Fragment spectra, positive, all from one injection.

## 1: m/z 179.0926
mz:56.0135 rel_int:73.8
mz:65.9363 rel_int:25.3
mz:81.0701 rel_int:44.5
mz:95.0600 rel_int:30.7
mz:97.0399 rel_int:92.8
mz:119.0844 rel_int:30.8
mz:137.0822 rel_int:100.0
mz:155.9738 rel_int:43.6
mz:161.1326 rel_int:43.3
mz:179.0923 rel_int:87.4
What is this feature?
Ion C8H11N4O+, likely [M+H]+ of C8H10N4O; structure open. Elutes at 14.5 min.
Ranked candidates for C8H10N4O [M+H]+: Cc1nc(N)nc2c1CCC(=O)N2 0.14 | N-(dimethylaminomethylidene)pyrazine-2-carboxamide, CN(C)C=NC(=O)c1cnccn1 0.04 | none of these 0.82
Assigned peaks: m/z 56.0135 C2H2NO+ | m/z 81.0701 C6H9+ loss of C2H2N4O | m/z 95.0600 C5H7N2+ loss of C3H4N2O | m/z 97.0399 C4H5N2O+ loss of C4H6N2 | m/z 137.0822 C6H9N4+ loss of C2H2O | m/z 179.0923 C8H11N4O+ (precursor)

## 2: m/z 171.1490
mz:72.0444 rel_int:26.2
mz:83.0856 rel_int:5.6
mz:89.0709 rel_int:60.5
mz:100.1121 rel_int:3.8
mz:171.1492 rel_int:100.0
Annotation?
Ion C9H19N2O+, likely [M+H]+ of C9H18N2O; structure open. Elutes at 14.6 min.
Ranked candidates for C9H18N2O [M+H]+: 3-Cyclohexyl-1,1-dimethylurea, CN(C)C(=O)NC1CCCCC1 0.28 | none of these 0.72
Assigned peaks: m/z 72.0444 C3H6NO+ loss of C6H13N | m/z 83.0856 C6H11+ loss of C3H8N2O | m/z 89.0709 C3H9N2O+ loss of C6H10 | m/z 100.1121 C6H14N+ loss of C3H5NO | m/z 171.1492 C9H19N2O+ (precursor)

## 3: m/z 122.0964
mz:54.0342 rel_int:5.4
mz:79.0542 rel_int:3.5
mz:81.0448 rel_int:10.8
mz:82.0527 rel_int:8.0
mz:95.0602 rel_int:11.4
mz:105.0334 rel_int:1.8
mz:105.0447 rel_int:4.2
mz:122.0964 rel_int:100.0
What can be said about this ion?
Best ion formula, uncertain: C8H12N+. This scan alone may not settle the call. Elutes at 14.5 min.

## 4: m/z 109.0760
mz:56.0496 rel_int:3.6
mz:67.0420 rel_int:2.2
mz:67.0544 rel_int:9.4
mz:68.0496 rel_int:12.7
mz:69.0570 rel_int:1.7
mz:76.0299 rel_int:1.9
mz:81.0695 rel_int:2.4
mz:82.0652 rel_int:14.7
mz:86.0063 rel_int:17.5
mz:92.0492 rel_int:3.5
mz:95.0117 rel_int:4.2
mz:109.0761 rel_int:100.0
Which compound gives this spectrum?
Ion formula C6H9N2+; adduct and structure open. Likely class: Diazines. Elutes at 14.5 min.
Assigned peaks: m/z 56.0496 C3H6N+ loss of C3H3N | m/z 67.0544 C5H7+ loss of CH2N2 | m/z 68.0496 C4H6N+ loss of C2H3N | m/z 76.0299 C6H4+• | m/z 82.0652 C5H8N+ loss of HCN | m/z 92.0492 C6H6N+ loss of NH3 | m/z 109.0761 C6H9N2+ (precursor)

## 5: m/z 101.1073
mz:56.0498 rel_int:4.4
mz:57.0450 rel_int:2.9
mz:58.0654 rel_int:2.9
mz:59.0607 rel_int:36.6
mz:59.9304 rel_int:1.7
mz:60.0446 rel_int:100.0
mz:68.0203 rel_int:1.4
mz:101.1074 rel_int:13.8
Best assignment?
Ion C5H13N2+, likely [M+H]+ of C5H12N2; structure open. Much of the strong signal is not assigned to this ion. Elutes at 14.4 min.

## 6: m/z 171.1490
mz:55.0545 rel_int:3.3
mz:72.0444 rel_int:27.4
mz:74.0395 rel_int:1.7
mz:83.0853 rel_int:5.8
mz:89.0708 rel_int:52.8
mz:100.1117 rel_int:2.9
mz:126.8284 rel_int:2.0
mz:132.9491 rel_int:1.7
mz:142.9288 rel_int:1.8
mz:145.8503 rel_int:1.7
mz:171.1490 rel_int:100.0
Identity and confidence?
Ion C9H19N2O+, likely [M+H]+ of C9H18N2O; structure open. Elutes at 14.4 min.
Ranked candidates for C9H18N2O [M+H]+: 3-Cyclohexyl-1,1-dimethylurea, CN(C)C(=O)NC1CCCCC1 0.28 | none of these 0.72
Assigned peaks: m/z 55.0545 C4H7+ | m/z 72.0444 C3H6NO+ loss of C6H13N | m/z 83.0853 C6H11+ loss of C3H8N2O | m/z 89.0708 C3H9N2O+ loss of C6H10 | m/z 100.1117 C6H14N+ loss of C3H5NO | m/z 171.1490 C9H19N2O+ (precursor)

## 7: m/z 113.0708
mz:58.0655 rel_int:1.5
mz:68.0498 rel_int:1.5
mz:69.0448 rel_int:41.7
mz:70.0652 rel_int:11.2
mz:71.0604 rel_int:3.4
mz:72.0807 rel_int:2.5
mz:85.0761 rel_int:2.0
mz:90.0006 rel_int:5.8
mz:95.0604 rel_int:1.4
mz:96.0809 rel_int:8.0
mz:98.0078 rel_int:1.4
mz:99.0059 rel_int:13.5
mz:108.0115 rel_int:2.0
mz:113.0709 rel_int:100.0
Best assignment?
Ion C5H9N2O+, likely [M+H]+ of C5H8N2O; structure open. Elutes at 14.5 min.
Ranked candidates for C5H8N2O [M+H]+: OCCn1ccnc1 0.45 | none of these 0.55
Assigned peaks: m/z 69.0448 C3H5N2+ loss of C2H4O | m/z 70.0652 C4H8N+ loss of HNCO | m/z 71.0604 C3H7N2+ loss of C2H2O | m/z 85.0761 C4H9N2+ loss of CO | m/z 113.0709 C5H9N2O+ (precursor)

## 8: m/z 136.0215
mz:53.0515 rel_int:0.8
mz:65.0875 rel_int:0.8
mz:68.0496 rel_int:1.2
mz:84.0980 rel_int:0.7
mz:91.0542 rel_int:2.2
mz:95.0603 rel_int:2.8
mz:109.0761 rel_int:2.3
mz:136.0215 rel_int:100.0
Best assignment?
Best ion formula, uncertain: C7H6NS+. Elutes at 14.4 min.

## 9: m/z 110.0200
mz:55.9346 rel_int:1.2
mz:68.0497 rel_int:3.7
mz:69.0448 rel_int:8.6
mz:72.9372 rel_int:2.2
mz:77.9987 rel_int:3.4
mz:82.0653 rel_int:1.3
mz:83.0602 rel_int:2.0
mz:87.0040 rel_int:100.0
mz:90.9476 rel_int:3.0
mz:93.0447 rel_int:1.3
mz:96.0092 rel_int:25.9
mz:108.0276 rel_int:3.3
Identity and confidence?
Likely magnesium adduct ion: MgC2H4N3O+. This scan alone may not settle the call. Elutes at 14.6 min.

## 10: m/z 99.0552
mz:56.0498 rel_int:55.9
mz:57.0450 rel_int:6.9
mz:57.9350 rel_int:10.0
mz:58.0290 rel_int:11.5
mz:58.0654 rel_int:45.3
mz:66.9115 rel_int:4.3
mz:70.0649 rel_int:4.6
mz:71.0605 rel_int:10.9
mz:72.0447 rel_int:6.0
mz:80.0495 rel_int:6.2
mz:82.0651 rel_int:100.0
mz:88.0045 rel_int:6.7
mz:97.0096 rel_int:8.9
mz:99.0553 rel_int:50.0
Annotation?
Ion C4H7N2O+, likely [M+H]+ of C4H6N2O; structure open. Elutes at 14.4 min.

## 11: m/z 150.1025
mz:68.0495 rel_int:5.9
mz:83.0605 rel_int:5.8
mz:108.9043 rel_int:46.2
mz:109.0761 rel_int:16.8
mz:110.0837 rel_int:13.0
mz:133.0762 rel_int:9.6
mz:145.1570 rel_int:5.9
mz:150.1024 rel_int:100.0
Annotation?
Ion formula C8H12N3+; adduct and structure open. Elutes at 14.5 min.

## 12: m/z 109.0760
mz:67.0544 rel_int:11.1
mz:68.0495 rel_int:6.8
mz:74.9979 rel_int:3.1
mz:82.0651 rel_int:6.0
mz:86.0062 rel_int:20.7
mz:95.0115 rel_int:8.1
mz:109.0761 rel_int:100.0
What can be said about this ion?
Ion formula C6H9N2+; adduct and structure open. Elutes at 14.6 min.

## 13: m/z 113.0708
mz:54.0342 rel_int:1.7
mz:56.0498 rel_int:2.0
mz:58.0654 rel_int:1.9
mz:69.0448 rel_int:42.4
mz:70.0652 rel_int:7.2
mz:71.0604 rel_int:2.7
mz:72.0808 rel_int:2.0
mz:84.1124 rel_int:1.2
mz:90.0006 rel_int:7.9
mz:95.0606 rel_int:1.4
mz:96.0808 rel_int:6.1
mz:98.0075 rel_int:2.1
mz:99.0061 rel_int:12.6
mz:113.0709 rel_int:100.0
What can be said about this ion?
Ion C5H9N2O+, likely [M+H]+ of C5H8N2O; structure open. Elutes at 14.6 min.
Ranked candidates for C5H8N2O [M+H]+: OCCn1ccnc1 0.45 | none of these 0.55
Assigned peaks: m/z 56.0498 C3H6N+ loss of C2H3NO | m/z 58.0654 C3H8N+ loss of C2HNO | m/z 69.0448 C3H5N2+ loss of C2H4O | m/z 70.0652 C4H8N+ loss of HNCO | m/z 71.0604 C3H7N2+ loss of C2H2O | m/z 113.0709 C5H9N2O+ (precursor)

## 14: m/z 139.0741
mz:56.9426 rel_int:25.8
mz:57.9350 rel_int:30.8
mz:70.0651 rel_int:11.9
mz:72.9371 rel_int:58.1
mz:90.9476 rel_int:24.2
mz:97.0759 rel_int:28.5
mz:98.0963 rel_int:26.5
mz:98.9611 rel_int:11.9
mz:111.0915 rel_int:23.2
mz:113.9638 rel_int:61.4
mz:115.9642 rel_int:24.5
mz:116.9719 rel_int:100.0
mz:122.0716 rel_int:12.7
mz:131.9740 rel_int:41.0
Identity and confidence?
Reads as inorganic or metal-containing ion. Elutes at 14.5 min.

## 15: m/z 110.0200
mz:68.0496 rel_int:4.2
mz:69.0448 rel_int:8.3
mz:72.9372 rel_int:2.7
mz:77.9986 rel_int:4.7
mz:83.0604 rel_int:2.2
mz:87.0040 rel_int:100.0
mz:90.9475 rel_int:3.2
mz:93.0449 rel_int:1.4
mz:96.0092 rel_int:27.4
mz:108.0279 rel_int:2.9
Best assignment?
Likely magnesium adduct ion: MgC2H4N3O+. This scan alone may not settle the call. Elutes at 14.4 min.

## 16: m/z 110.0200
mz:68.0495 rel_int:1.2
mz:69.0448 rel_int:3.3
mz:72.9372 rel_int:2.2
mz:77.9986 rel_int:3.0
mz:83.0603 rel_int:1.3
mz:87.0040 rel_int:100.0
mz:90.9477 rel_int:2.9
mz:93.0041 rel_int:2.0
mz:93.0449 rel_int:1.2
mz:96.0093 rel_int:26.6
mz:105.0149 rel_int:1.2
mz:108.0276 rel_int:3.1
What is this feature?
Likely magnesium adduct ion: MgC2H4N3O+. Elutes at 14.5 min.

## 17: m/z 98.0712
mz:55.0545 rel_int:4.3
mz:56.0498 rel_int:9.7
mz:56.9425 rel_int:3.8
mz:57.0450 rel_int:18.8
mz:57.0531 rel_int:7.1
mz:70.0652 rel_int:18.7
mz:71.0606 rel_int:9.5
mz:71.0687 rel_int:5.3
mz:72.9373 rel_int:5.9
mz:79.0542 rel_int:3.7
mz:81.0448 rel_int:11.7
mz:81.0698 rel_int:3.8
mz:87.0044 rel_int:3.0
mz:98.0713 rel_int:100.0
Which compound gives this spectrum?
Precursor loses NH3 to 81.0448, HCN to 71.0606. Ranked ion formulas (unconfirmed): C4H8N3+ 0.95. Top candidate: [M+H]+ of C4H7N3. If C4H8N3+: main product ions: 81.0448 C4H5N2+, 71.0606 C3H7N2+, 57.0450 C2H5N2+, 56.0498 C3H6N+. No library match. Elutes at 14.3 min.

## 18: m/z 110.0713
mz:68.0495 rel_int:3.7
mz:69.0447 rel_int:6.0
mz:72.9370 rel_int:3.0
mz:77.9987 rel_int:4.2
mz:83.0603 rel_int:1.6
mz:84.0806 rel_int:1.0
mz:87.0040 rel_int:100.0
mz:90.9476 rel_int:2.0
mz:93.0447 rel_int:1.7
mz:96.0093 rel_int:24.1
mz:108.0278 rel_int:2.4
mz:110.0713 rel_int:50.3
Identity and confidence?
Best ion formula, uncertain: C5H8N3+. This scan alone may not settle the call. Much of the strong signal is not assigned to this ion. Elutes at 14.6 min.

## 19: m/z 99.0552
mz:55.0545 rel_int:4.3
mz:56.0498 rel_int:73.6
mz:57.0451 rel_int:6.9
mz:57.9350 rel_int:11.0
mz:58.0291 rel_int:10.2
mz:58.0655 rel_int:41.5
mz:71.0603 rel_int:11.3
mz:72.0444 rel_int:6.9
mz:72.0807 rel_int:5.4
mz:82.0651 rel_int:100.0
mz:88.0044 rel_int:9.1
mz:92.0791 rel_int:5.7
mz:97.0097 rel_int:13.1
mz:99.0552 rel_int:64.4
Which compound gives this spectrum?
Ion C4H7N2O+, likely [M+H]+ of C4H6N2O; structure open. Elutes at 14.3 min.

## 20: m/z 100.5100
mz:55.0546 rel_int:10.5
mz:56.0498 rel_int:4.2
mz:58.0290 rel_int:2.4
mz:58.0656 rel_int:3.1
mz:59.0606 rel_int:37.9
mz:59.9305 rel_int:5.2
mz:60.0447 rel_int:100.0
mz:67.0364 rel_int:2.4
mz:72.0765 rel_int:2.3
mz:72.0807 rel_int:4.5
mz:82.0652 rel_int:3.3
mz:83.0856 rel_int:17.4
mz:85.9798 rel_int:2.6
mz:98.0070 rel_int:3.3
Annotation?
Formula: undetermined. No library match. Elutes at 14.6 min.

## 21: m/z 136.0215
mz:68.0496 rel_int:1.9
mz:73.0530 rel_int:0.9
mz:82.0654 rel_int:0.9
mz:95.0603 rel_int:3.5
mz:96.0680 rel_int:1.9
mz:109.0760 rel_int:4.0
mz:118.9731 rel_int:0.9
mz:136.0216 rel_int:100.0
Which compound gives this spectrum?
Best ion formula, uncertain: C7H6NS+. Elutes at 14.6 min.

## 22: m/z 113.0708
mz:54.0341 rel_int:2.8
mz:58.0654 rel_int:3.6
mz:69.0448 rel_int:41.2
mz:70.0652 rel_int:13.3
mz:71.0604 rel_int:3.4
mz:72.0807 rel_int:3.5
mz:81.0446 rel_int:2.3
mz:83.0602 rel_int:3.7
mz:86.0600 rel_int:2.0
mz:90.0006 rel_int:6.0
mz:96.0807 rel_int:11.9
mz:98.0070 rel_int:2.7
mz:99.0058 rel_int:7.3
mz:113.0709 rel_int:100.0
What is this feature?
Ion C5H9N2O+, likely [M+H]+ of C5H8N2O; structure open. Elutes at 14.4 min.
Ranked candidates for C5H8N2O [M+H]+: OCCn1ccnc1 0.45 | none of these 0.55
Assigned peaks: m/z 54.0341 C3H4N+ loss of C2H5NO | m/z 58.0654 C3H8N+ loss of C2HNO | m/z 69.0448 C3H5N2+ loss of C2H4O | m/z 70.0652 C4H8N+ loss of HNCO | m/z 71.0604 C3H7N2+ loss of C2H2O | m/z 81.0446 C4H5N2+ loss of CH4O | m/z 83.0602 C4H7N2+ loss of CH2O | m/z 86.0600 C4H8NO+ loss of HCN | m/z 113.0709 C5H9N2O+ (precursor)

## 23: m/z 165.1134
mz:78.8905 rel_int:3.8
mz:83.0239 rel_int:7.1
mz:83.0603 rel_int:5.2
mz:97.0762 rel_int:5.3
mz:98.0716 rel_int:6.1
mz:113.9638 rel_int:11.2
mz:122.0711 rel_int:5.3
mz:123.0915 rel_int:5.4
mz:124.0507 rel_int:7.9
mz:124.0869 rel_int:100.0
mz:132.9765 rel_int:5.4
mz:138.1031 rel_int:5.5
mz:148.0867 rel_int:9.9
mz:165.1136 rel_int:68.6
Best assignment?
Ion formula C8H13N4+; adduct and structure open. This scan alone may not settle the call. Elutes at 14.3 min.
Assigned peaks: m/z 83.0603 C4H7N2+ loss of C4H6N2 | m/z 97.0762 C5H9N2+ loss of C3H4N2 | m/z 98.0716 C4H8N3+ loss of C4H5N | m/z 122.0711 C6H8N3+ loss of C2H5N | m/z 123.0915 C7H11N2+ loss of CH2N2 | m/z 124.0869 C6H10N3+ loss of C2H3N | m/z 138.1031 C7H12N3+ loss of HCN | m/z 148.0867 C8H10N3+ loss of NH3 | m/z 165.1136 C8H13N4+ (precursor)

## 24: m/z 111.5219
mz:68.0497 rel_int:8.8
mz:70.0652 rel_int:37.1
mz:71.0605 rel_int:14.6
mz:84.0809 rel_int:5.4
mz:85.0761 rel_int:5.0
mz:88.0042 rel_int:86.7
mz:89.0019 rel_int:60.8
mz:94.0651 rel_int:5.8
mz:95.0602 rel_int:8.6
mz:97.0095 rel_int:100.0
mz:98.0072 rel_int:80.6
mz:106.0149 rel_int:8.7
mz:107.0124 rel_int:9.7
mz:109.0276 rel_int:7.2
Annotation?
Formula: undetermined. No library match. Elutes at 14.5 min.

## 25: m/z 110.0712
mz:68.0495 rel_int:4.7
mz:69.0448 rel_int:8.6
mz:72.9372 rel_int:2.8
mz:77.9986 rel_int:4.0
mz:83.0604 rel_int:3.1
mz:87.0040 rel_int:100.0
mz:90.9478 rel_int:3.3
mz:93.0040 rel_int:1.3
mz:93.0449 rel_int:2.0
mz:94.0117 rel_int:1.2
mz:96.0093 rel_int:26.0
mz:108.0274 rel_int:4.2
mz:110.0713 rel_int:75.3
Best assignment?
Best ion formula, uncertain: C5H8N3+. This scan alone may not settle the call. Much of the strong signal is not assigned to this ion. Elutes at 14.3 min.

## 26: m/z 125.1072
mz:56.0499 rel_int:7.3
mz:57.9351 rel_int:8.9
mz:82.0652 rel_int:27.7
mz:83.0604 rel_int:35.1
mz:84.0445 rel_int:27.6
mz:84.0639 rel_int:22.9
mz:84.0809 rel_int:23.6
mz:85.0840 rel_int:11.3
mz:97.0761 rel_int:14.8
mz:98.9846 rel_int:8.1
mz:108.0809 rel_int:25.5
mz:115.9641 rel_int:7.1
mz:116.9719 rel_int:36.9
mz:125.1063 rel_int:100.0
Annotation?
Best ion formula, uncertain: C7H13N2+. Elutes at 14.7 min.
Assigned peaks: m/z 56.0499 C3H6N+ loss of C4H7N | m/z 82.0652 C5H8N+ loss of C2H5N | m/z 83.0604 C4H7N2+ loss of C3H6 | m/z 84.0809 C5H10N+ loss of C2H3N | m/z 97.0761 C5H9N2+ loss of C2H4 | m/z 108.0809 C7H10N+ loss of NH3 | m/z 125.1063 C7H13N2+ (precursor)

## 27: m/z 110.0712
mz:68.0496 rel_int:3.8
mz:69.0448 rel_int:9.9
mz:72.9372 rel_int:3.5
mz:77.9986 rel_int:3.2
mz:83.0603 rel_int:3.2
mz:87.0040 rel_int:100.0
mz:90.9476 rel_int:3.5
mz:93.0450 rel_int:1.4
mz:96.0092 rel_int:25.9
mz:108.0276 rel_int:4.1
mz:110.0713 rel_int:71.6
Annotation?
Best ion formula, uncertain: C5H8N3+. This scan alone may not settle the call. Much of the strong signal is not assigned to this ion. Elutes at 14.4 min.

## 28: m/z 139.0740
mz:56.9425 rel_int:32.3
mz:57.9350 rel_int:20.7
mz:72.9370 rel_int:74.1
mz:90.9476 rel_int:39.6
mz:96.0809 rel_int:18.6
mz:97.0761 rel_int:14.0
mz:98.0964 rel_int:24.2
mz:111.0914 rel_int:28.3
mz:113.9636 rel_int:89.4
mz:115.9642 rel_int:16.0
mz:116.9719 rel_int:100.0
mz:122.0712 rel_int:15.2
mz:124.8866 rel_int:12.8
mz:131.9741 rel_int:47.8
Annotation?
Reads as inorganic or metal-containing ion. Elutes at 14.4 min.

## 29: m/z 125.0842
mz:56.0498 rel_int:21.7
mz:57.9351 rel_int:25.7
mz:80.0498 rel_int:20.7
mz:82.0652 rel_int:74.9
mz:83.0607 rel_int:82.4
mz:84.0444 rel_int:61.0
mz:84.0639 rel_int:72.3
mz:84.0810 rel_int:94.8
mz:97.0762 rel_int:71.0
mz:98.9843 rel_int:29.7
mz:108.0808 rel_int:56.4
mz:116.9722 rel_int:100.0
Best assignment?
Small ions: 108.0808 C7H10N+, 97.0762 C5H9N2+, 84.0810 C5H10N+, 84.0444 C4H6NO+, 83.0607 C4H7N2+, 82.0652 C5H8N+, 80.0498 C5H6N+, 56.0498 C3H6N+. Often a marker: 84.0810 (lysine or pipecolate immonium), 84.0444 (glutamate or glutamine fragment); isomers are possible. Formula: undetermined. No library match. Elutes at 14.5 min.

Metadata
Sample origin: Homo sapiens
Method: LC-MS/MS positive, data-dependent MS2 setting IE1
Material: breast milk
Title: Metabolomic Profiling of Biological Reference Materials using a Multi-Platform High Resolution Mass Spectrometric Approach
